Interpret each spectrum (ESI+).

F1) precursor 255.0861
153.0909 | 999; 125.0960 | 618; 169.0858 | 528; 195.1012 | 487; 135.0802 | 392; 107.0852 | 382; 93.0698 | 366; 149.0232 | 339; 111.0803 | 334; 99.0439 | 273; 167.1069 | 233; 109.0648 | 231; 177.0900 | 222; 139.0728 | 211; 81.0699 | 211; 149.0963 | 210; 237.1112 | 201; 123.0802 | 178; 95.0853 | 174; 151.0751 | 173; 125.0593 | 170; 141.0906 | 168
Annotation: Likely formula C12H14O6 ([M+H]+, ion C12H15O6+). Estimated probability 0.84. Retention 2.5 min.
Peaks: 177.0900 C11H13O2+ loss of CH2O4; 169.0858 C9H13O3+ loss of C3H2O3; 167.1069 C10H15O2+ loss of C2O4; 153.0909 C9H13O2+; 151.0751 C9H11O2+; 149.0963 C10H13O+; 149.0232 C8H5O3+; 141.0906 C8H13O2+; 125.0593 C7H9O2+; 123.0802 C8H11O+; 111.0803 C7H11O+; 109.0648 C7H9O+; 107.0852 C8H11+; 99.0439 C5H7O2+; 95.0853 C7H11+; 93.0698 C7H9+; 81.0699 C6H9+
Possible structures for C12H14O6 [M+H]+ (probability): bis(2-hydroxyethyl) benzene-1,2-dicarboxylate, O=C(OCCO)c1ccccc1C(=O)OCCO, p=0.08; Bis(2-Hydroxyethyl) terephthalate, O=C(OCCO)c1ccc(C(=O)OCCO)cc1, p=0.04; not listed, p=0.88

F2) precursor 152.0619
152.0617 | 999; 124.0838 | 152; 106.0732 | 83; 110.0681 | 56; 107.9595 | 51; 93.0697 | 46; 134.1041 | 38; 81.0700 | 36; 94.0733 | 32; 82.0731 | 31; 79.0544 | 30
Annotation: No formula scored well. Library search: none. Retention 3.6 min.

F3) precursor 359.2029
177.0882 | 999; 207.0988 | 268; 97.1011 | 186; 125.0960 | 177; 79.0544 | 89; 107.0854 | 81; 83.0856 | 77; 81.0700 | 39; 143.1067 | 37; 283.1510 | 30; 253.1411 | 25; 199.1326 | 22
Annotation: Tentative composition C14H27N6O5+. This ion alone may not settle the call. Estimated probability 0.78. Retention 3.9 min.
Peaks: 177.0882 C7H9N6+; 107.0854 C8H11+; 97.1011 C7H13+; 83.0856 C6H11+; 79.0544 C6H7+

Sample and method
Species named by the depositors: Homo sapiens
Acquired on: Q Exactive
Run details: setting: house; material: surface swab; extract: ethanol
Dataset: Homechem LCMS data
Tags: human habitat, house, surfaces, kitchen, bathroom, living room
